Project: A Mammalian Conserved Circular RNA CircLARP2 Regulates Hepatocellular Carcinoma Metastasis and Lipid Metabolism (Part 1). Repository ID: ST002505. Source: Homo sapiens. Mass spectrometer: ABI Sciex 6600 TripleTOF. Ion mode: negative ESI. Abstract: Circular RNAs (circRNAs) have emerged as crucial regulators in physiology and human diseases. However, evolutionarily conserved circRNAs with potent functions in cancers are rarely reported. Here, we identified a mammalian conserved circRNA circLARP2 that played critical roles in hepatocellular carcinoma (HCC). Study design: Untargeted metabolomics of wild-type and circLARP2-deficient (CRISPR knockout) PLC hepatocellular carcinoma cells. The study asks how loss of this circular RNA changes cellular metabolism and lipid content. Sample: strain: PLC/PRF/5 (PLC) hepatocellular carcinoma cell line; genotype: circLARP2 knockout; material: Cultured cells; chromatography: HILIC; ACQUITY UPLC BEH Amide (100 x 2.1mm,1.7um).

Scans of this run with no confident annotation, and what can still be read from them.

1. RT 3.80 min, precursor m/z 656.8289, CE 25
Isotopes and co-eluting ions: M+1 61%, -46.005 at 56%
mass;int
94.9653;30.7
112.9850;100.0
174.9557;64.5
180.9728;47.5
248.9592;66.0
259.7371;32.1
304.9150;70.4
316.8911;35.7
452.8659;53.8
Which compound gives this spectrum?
Likely inorganic or metal-containing ion.

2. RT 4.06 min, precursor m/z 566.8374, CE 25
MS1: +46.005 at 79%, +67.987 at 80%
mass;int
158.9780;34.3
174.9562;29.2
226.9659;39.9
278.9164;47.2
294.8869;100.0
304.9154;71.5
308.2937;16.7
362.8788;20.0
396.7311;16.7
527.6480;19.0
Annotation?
Likely inorganic or metal-containing ion.

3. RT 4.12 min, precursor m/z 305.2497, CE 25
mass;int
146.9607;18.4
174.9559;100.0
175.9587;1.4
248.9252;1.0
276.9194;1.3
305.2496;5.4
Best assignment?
Ion formula probably C20H33O2-. Much of the strong signal is not assigned to this ion. The spectrum may be mixed.

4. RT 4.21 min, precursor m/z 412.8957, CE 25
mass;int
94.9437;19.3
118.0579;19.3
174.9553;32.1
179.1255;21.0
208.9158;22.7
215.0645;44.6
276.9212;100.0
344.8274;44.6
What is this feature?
Likely inorganic or metal-containing ion.

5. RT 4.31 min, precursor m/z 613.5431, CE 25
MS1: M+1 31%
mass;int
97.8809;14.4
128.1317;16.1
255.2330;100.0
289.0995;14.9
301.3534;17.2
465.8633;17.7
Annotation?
Ion formula probably C37H73O6-.
Peak formulas, by exact mass: 255.2330: C16H31O2-

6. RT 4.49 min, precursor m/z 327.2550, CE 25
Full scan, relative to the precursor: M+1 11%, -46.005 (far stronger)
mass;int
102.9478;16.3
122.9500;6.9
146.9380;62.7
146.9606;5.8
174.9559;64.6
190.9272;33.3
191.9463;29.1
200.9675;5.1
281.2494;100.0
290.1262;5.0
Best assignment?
Composition C19H35O4-; not identified further. Much of the strong signal is not assigned to this ion.

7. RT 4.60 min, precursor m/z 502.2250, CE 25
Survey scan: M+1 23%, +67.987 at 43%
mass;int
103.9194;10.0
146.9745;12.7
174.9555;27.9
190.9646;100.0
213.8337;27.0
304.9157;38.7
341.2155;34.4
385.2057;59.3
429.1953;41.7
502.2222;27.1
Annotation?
Formula candidates: C22H36N3O8S- (61% of fragment height). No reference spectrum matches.

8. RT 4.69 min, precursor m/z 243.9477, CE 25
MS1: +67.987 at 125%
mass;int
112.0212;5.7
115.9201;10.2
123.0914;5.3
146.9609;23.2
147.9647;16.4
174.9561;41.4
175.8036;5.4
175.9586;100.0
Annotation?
Likely inorganic or metal-containing ion.

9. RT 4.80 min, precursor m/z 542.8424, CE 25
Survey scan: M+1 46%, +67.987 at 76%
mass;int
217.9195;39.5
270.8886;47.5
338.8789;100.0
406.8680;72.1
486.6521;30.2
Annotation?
Likely inorganic or metal-containing ion.

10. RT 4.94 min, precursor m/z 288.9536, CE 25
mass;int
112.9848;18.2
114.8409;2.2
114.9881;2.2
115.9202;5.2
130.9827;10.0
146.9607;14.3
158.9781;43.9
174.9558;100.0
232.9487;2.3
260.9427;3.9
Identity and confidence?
Likely inorganic or metal-containing ion. The spectrum may be mixed.

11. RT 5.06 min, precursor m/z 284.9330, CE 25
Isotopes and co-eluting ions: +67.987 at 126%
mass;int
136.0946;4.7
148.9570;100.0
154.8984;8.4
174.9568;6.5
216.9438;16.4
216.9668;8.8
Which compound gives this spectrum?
Likely inorganic or metal-containing ion.

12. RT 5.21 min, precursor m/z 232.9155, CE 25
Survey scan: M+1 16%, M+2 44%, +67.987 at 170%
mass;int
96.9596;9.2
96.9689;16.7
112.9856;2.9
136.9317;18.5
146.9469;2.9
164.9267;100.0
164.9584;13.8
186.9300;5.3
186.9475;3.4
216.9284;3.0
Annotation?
Likely inorganic or metal-containing ion.

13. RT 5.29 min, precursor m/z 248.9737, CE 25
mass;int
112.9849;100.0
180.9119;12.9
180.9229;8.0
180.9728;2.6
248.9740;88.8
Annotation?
Likely inorganic or metal-containing ion. This scan alone may not settle the call. The spectrum may be mixed.

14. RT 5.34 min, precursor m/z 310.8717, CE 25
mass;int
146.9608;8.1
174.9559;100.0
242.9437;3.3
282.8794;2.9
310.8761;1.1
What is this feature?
Likely inorganic or metal-containing ion. The spectrum may be mixed.

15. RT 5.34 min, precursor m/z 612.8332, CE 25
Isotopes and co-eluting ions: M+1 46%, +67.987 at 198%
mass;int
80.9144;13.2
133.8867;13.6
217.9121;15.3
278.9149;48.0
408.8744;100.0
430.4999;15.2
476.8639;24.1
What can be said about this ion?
Likely inorganic or metal-containing ion.

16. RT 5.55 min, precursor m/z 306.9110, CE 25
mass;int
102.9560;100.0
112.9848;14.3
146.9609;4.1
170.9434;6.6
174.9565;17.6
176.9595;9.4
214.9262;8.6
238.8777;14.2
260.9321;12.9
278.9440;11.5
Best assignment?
Likely inorganic or metal-containing ion. The spectrum may be mixed.

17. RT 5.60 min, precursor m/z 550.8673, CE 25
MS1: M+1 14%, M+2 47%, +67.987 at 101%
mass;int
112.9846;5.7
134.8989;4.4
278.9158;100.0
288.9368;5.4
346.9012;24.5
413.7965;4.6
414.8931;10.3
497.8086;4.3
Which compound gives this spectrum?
Likely inorganic or metal-containing ion.

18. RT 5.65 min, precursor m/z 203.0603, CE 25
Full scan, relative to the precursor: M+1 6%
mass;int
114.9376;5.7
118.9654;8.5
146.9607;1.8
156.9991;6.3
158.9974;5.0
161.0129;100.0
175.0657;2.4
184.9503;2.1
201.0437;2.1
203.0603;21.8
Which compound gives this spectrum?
Precursor loses C3H6 to 161.0129. Formula candidates: C7H12N2O3P- (59% of fragment height). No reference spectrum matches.

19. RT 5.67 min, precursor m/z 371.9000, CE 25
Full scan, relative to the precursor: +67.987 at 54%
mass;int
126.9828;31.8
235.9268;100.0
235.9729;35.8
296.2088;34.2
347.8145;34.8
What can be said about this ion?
Likely inorganic or metal-containing ion.

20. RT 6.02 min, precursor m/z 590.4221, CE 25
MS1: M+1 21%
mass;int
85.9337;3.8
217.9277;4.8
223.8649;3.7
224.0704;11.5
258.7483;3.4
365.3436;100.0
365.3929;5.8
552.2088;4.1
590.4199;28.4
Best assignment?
Formula candidates: C31H61NO7P- (52% of fragment height). Assuming C31H61NO7P-: fragment formulas: 365.3436 C24H45O2-, 224.0704 C7H15NO5P-. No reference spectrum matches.

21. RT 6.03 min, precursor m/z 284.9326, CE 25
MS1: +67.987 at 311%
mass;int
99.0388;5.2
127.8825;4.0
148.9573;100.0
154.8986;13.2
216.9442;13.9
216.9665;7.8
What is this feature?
Likely inorganic or metal-containing ion.

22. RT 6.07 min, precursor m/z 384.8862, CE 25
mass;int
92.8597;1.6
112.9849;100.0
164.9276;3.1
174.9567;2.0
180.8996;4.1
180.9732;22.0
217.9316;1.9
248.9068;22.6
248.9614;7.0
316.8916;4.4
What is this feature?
Likely inorganic or metal-containing ion. The spectrum may be mixed.

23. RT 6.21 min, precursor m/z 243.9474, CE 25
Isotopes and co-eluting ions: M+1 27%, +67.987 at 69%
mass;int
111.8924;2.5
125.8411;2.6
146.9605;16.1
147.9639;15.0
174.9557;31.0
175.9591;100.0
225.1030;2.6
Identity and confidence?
Likely inorganic or metal-containing ion.

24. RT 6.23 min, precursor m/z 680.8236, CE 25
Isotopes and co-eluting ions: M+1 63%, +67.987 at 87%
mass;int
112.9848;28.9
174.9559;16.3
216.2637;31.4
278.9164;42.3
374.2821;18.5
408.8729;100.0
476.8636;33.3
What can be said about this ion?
Likely inorganic or metal-containing ion.

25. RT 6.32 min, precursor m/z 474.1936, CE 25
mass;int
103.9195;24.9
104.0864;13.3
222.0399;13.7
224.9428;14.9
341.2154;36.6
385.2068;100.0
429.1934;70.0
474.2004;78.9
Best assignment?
Formula candidates: C29H29FNO2S- (69% of fragment height). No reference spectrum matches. The spectrum may be mixed.

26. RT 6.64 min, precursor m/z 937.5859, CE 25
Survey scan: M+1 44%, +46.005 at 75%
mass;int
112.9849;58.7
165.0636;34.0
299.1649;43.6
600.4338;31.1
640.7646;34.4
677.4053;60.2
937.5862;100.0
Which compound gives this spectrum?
Ion formula probably C56H82NaO10-. This ion alone may not settle the call.

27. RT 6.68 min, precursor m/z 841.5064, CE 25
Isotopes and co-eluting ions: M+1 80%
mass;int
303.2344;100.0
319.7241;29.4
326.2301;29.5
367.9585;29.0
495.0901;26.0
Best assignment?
Composition C48H74O10P-; not identified further. This scan alone may not settle the call. Much of the strong signal is not assigned to this ion.

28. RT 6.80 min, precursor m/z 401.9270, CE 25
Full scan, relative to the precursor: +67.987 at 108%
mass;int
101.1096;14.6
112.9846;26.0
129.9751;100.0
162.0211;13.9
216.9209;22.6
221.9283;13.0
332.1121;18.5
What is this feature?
Likely inorganic or metal-containing ion.

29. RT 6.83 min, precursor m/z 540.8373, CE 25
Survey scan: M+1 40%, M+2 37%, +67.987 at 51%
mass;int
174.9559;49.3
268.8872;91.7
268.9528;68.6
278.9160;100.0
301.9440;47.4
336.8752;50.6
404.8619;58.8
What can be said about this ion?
Likely inorganic or metal-containing ion.

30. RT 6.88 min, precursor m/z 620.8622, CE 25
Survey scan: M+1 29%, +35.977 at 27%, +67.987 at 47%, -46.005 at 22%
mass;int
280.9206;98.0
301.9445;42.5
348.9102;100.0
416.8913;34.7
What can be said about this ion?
Likely inorganic or metal-containing ion.
